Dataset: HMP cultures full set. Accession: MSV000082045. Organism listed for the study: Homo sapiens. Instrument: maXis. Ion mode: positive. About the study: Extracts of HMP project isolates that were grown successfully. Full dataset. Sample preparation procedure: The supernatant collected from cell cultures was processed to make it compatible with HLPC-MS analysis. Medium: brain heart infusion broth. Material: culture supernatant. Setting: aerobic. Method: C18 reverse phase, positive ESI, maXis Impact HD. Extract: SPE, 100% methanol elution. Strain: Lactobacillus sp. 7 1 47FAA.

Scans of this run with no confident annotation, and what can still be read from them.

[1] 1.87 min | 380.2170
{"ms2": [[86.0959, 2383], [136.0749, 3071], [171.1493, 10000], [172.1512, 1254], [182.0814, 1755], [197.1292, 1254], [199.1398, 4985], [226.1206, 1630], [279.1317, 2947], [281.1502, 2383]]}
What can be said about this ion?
Ion formula probably C19H30N3O5+.
Peak assignments: 86.0959 C5H12N+ | 136.0749 C8H10NO+ | 171.1493 C9H19N2O+ | 182.0814 C9H12NO3+ | 197.1292 C10H17N2O2+ | 226.1206 C12H18O4+• | 279.1317 C14H19N2O4+ | 281.1502 C14H21N2O4+ (C5H9NO lost)
Possible structures for C19H29N3O5 [M+H]+ (probability): Val-Val-Tyr, CC(C)C(N)C(=O)NC(C(=O)NC(Cc1ccc(O)cc1)C(=O)O)C(C)C 0.10 | CC(C)CC(NC(=O)C(C)CN)C(=O)NC(Cc1ccc(O)cc1)C(=O)O 0.06 | CCC(NC(=O)C(N)CC(C)C)C(=O)NC(Cc1ccc(O)cc1)C(=O)O (in silico) 0.04 | CCC(N)C(=O)NC(CC(C)C)C(=O)NC(Cc1ccc(O)cc1)C(=O)O (in silico) 0.03 | none of these 0.77

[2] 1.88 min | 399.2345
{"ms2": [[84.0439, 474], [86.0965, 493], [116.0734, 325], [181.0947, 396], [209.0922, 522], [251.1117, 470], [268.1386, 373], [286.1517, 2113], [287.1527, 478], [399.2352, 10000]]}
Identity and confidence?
C17H31N6O5+; most likely C17H30N6O5 as [M+H]+. No structure assigned.
Peak assignments: 84.0439 C4H6NO+ | 86.0965 C5H12N+ | 209.0922 C10H13N2O3+ | 251.1117 C11H15N4O3+ | 268.1386 C11H18N5O3+ | 399.2352 precursor

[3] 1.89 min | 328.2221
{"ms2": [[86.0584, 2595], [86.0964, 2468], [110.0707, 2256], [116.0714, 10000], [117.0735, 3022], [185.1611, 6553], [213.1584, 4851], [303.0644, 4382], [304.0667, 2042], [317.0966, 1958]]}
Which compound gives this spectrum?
Ion formula probably C16H30N3O4+.
